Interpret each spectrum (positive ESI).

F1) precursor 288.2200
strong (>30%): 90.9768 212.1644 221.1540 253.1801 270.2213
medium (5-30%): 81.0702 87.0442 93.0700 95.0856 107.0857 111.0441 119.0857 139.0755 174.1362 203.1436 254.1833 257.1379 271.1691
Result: Fragments with one fitting formula: 95.0856 C7H11+, 87.0442 C4H7O2+, 81.0702 C6H9+. RT 8.3 min.

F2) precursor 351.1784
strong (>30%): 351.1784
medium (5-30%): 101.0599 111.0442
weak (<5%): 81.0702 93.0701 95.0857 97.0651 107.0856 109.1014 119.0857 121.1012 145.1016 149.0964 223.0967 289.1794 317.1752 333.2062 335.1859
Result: Best ion formula, uncertain: C19H27O6+. This ion alone may not settle the call. Estimated probability 0.70. RT 8.3 min.
Peak formulas, by exact mass: 81.0702: C6H9+; 93.0701: C7H9+; 95.0857: C7H11+; 97.0651: C6H9O+; 101.0599: C5H9O2+; 107.0856: C8H11+; 109.1014: C8H13+; 111.0442: C6H7O2+; 119.0857: C9H11+; 121.1012: C9H13+; 145.1016: C11H13+; 149.0964: C10H13O+; 223.0967: C12H15O4+; 289.1794: C18H25O3+ loss of CH2O3; 351.1784: C19H27O6+ precursor

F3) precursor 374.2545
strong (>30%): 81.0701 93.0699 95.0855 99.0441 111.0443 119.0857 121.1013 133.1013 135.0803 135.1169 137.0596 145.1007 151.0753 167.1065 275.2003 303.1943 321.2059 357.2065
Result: Ranked ion formulas (unconfirmed): C19H36NO6+, score 0.68. Under C19H36NO6+: peaks explained: 321.2059 C19H29O4+, 303.1943 C19H27O3+, 275.2003 C18H27O2+, 167.1065 C10H15O2+, 151.0753 C9H11O2+, 145.1007 C11H13+, 137.0596 C8H9O2+, 135.1169 C10H15+, 135.0803 C9H11O+, 133.1013 C10H13+, 121.1013 C9H13+, 119.0857 C9H11+, 111.0443 C6H7O2+, 99.0441 C5H7O2+, 95.0855 C7H11+, 93.0699 C7H9+, 81.0701 C6H9+. RT 8.3 min.

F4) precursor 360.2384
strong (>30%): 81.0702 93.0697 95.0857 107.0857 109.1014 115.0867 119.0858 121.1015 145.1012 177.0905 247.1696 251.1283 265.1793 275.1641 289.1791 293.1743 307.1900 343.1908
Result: Likely formula C18H30O6 ([M+NH4]+, ion C18H34NO6+). This scan alone may not settle the call. Estimated probability 0.84. RT 8.3 min.
Peak formulas, by exact mass: 81.0702: C6H9+; 93.0697: C7H9+; 95.0857: C7H11+; 107.0857: C8H11+; 109.1014: C8H13+; 119.0858: C9H11+; 121.1015: C9H13+; 145.1012: C11H13+; 177.0905: C11H13O2+; 247.1696: C16H23O2+; 265.1793: C16H25O3+ loss of C2H9NO3; 275.1641: C17H23O3+ loss of CH11NO3; 289.1791: C18H25O3+ loss of H9NO3; 293.1743: C17H25O4+ loss of CH9NO2; 307.1900: C18H27O4+ loss of 2 H2O + NH3

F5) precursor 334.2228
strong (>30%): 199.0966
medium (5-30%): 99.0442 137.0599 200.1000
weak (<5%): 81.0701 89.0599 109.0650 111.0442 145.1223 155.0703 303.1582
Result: Best ion formula, uncertain: C16H32NO6+. This ion alone may not settle the call. Much of the strong signal is not assigned to this ion. RT 8.3 min.

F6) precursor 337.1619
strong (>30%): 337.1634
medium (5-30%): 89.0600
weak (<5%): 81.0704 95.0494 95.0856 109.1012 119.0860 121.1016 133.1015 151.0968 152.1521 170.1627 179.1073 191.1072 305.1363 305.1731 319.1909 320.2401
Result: Best ion formula, uncertain: C16H26NaO6+. Estimated probability 0.79. RT 8.4 min.
Peak formulas, by exact mass: 81.0704: C6H9+; 89.0600: C4H9O2+; 95.0494: C6H7O+; 95.0856: C7H11+; 109.1012: C8H13+; 119.0860: C9H11+; 121.1016: C9H13+; 133.1015: C10H13+; 151.0968: C6H15O4+; 179.1073: C11H15O2+; 191.1072: C12H15O2+; 305.1363: C15H22NaO5+ loss of CH4O; 337.1634: C16H26NaO6+ precursor

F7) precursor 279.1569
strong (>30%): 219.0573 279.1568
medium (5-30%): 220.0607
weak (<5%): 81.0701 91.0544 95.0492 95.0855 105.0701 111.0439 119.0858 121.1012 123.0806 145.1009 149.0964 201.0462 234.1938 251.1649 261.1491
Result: Composition C14H24NaO4+; not identified further. This ion alone may not settle the call. RT 8.4 min.

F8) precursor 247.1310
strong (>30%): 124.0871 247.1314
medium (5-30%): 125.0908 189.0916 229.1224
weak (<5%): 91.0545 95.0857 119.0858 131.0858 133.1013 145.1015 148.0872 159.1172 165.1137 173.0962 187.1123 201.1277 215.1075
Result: Composition C13H20NaO3+; not identified further. This ion alone may not settle the call. RT 8.4 min.

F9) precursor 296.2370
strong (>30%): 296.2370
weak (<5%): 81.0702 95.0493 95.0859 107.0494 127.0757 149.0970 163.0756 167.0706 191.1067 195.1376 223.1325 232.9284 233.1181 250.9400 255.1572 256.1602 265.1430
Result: Fragments with one fitting formula: 95.0859 C7H11+, 81.0702 C6H9+. RT 8.4 min.

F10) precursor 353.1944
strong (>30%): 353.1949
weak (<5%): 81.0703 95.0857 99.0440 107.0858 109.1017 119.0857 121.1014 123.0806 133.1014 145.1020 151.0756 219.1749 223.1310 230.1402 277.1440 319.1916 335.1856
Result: Best ion formula, uncertain: C19H29O6+. This ion alone may not settle the call. Estimated probability 0.73. RT 8.4 min.
Peak formulas, by exact mass: 81.0703: C6H9+; 95.0857: C7H11+; 99.0440: C5H7O2+; 107.0858: C8H11+; 109.1017: C8H13+; 119.0857: C9H11+; 121.1014: C9H13+; 123.0806: C8H11O+; 133.1014: C10H13+; 145.1020: C11H13+; 151.0756: C9H11O2+; 219.1749: C15H23O+; 277.1440: C16H21O4+ loss of C3H8O2; 335.1856: C19H27O5+ loss of H2O; 353.1949: C19H29O6+ precursor

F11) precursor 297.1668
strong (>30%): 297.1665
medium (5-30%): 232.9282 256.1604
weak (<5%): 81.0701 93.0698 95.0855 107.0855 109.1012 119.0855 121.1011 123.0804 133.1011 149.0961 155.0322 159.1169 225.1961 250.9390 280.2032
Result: Fragments with one fitting formula: 159.1169 C12H15+, 133.1011 C10H13+, 121.1011 C9H13+, 119.0855 C9H11+, 109.1012 C8H13+, 107.0855 C8H11+, 95.0855 C7H11+, 93.0698 C7H9+, 81.0701 C6H9+. RT 8.5 min.

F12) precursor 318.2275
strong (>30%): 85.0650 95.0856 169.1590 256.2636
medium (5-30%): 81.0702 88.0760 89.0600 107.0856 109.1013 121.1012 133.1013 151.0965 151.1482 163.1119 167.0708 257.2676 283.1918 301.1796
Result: Best ion formula, uncertain: C16H32NO5+. This ion alone may not settle the call. Estimated probability 0.76. RT 8.5 min.
Peak formulas, by exact mass: 81.0702: C6H9+; 85.0650: C5H9O+; 88.0760: C4H10NO+; 89.0600: C4H9O2+; 95.0856: C7H11+; 107.0856: C8H11+; 109.1013: C8H13+; 121.1012: C9H13+; 133.1013: C10H13+; 151.0965: C6H15O4+; 151.1482: C11H19+; 163.1119: C11H15O+; 167.0708: C9H11O3+; 169.1590: C11H21O+; 283.1918: C16H27O4+ loss of H2O + NH3

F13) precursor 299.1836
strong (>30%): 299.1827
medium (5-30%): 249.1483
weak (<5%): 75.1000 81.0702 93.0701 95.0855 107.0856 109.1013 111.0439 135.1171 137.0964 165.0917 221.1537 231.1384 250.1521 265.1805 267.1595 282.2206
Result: Likely formula C14H28O5 ([M+Na]+, ion C14H28NaO5+). This ion alone may not settle the call. Estimated probability 0.72. RT 8.5 min.
Peak formulas, by exact mass: 81.0702: C6H9+; 93.0701: C7H9+; 95.0855: C7H11+; 107.0856: C8H11+; 109.1013: C8H13+; 111.0439: C6H7O2+; 135.1171: C10H15+; 137.0964: C9H13O+; 221.1537: C14H21O2+ loss of H7NaO3; 299.1827: C14H28NaO5+ precursor

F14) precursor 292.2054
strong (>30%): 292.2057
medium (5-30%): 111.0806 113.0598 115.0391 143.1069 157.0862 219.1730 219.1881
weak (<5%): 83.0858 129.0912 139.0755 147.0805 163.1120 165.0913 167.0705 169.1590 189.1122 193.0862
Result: Fragments with one fitting formula: 143.1069 C8H15O2+, 129.0912 C7H13O2+, 83.0858 C6H11+. RT 8.5 min.

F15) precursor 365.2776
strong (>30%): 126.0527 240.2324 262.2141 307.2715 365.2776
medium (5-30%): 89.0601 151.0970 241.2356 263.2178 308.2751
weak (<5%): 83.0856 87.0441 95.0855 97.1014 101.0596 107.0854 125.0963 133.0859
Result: Likely Lauramidopropyl betaine, CCCCCCCCCCCC(=O)NCCC[N+](C)(C)CC(=O)[O-] or a close isomer (C19H38N2O3, [M+Na]+). Likely class: Carboxylic acids and derivatives. Estimated probability 0.89. RT 8.5 min.
Peak formulas, by exact mass: 83.0856: C6H11+; 87.0441: C4H7O2+; 95.0855: C7H11+; 97.1014: C7H13+; 101.0596: C5H9O2+; 107.0854: C8H11+; 125.0963: C8H13O+; 126.0527: C4H9NNaO2+; 240.2324: C15H30NO+; 262.2141: C15H29NNaO+; 307.2715: C17H36N2NaO+ loss of C2H2O2; 365.2776: C19H38N2NaO3+ precursor
Candidates for C19H38N2O3 [M+Na]+, with the chance of each: Lauramidopropyl betaine, CCCCCCCCCCCC(=O)NCCC[N+](C)(C)CC(=O)[O-] (0.89); none of these (0.11)

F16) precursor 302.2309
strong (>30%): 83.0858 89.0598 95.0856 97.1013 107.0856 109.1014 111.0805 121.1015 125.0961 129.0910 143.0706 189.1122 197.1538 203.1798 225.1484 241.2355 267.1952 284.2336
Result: Mass differences fit H2O + NH3 to 267.1952. Fragments with one fitting formula: 109.1014 C8H13+, 97.1013 C7H13+, 95.0856 C7H11+, 89.0598 C4H9O2+, 83.0858 C6H11+. RT 8.6 min.

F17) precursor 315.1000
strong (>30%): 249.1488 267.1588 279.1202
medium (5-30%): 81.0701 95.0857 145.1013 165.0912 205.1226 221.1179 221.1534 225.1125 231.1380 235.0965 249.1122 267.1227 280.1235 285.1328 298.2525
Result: Fragments with one fitting formula: 145.1013 C11H13+, 95.0857 C7H11+, 81.0701 C6H9+. RT 8.6 min.

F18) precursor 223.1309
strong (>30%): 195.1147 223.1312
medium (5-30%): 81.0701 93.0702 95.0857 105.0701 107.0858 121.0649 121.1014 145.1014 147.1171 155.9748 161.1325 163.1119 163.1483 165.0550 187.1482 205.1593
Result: Composition C11H20NaO3+; not identified further. This ion alone may not settle the call. RT 8.6 min.

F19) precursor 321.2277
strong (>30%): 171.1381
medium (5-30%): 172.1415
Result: [M+H]+ of C16H32O6, probably 2-[2-[2-(2-hydroxyethoxy)ethoxy]ethoxy]ethyl octanoate, CCCCCCCC(=O)OCCOCCOCCOCCO. Likely class: Fatty Acyls. Estimated probability 0.81. RT 8.7 min.
Peak formulas, by exact mass: 171.1381: C10H19O2+ from *CCOC(=O)CCCCCCC
Candidates for C16H32O6 [M+H]+, with the chance of each: 2-[2-[2-(2-hydroxyethoxy)ethoxy]ethoxy]ethyl octanoate, CCCCCCCC(=O)OCCOCCOCCOCCO (0.81); none of these (0.19)

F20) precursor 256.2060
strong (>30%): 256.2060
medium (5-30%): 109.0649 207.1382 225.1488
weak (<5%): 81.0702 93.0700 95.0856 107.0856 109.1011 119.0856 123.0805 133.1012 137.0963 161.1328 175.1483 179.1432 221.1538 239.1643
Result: Fragments with one fitting formula: 161.1328 C12H17+, 133.1012 C10H13+, 119.0856 C9H11+, 109.1011 C8H13+, 107.0856 C8H11+, 95.0856 C7H11+, 93.0700 C7H9+, 81.0702 C6H9+. RT 8.7 min.

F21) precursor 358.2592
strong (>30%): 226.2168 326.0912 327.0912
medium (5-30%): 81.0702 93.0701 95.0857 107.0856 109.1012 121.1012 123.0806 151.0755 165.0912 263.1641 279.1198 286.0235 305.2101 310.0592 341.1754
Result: Mass differences fit C5H8O4 to 226.2168. Fragments with one fitting formula: 121.1012 C9H13+, 109.1012 C8H13+, 107.0856 C8H11+, 95.0857 C7H11+, 93.0701 C7H9+, 81.0702 C6H9+. RT 8.8 min.

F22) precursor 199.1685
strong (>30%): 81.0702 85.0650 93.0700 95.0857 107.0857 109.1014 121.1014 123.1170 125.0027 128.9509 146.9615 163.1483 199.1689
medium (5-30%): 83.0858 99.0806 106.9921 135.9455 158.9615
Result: Best ion formula, uncertain: C12H23O2+. This scan alone may not settle the call. Estimated probability 0.85. RT 8.8 min.
Peak formulas, by exact mass: 81.0702: C6H9+; 83.0858: C6H11+; 85.0650: C5H9O+; 93.0700: C7H9+; 95.0857: C7H11+; 99.0806: C6H11O+; 107.0857: C8H11+ loss of C4H12O2; 109.1014: C8H13+ loss of C4H10O2; 121.1014: C9H13+ loss of C3H10O2; 123.1170: C9H15+ loss of C3H8O2; 163.1483: C12H19+ loss of 2 H2O; 199.1689: C12H23O2+ precursor

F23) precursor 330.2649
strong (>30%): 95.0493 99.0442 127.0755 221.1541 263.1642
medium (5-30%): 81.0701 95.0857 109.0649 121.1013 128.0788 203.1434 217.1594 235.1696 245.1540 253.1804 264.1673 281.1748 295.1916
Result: Likely formula C18H32O4 ([M+NH4]+, ion C18H36NO4+). Estimated probability 0.83. RT 8.8 min.
Peak formulas, by exact mass: 81.0701: C6H9+; 95.0493: C6H7O+; 95.0857: C7H11+; 99.0442: C5H7O2+; 109.0649: C7H9O+; 121.1013: C9H13+; 127.0755: C7H11O2+; 217.1594: C15H21O+; 235.1696: C15H23O2+ loss of C3H13NO2; 253.1804: C15H25O3+ loss of C3H11NO

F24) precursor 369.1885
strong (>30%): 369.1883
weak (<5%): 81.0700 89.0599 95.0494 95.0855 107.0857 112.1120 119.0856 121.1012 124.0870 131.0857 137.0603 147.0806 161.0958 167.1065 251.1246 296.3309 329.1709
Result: Fragments with one fitting formula: 131.0857 C10H11+, 121.1012 C9H13+, 119.0856 C9H11+, 112.1120 C7H14N+, 107.0857 C8H11+, 95.0855 C7H11+, 95.0494 C6H7O+, 89.0599 C4H9O2+, 81.0700 C6H9+. RT 8.8 min.

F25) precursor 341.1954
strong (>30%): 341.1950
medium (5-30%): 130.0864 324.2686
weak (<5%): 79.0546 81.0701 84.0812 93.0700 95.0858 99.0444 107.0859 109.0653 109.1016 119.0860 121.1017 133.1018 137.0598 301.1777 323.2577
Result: Fragments with one fitting formula: 133.1018 C10H13+, 121.1017 C9H13+, 119.0860 C9H11+, 109.1016 C8H13+, 109.0653 C7H9O+, 107.0859 C8H11+, 99.0444 C5H7O2+, 95.0858 C7H11+, 93.0700 C7H9+, 84.0812 C5H10N+, 81.0701 C6H9+, 79.0546 C6H7+. RT 8.8 min.

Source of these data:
Source given for the study: environmental samples
MS platform: Q Exactive
Preparation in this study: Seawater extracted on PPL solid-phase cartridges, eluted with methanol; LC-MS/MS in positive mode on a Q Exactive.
Material: seawater dissolved organic matter
Extract: PPL solid-phase extraction
Method: positive mode
Study: Marine DOM Hawaii K-Bay Survey
Keywords: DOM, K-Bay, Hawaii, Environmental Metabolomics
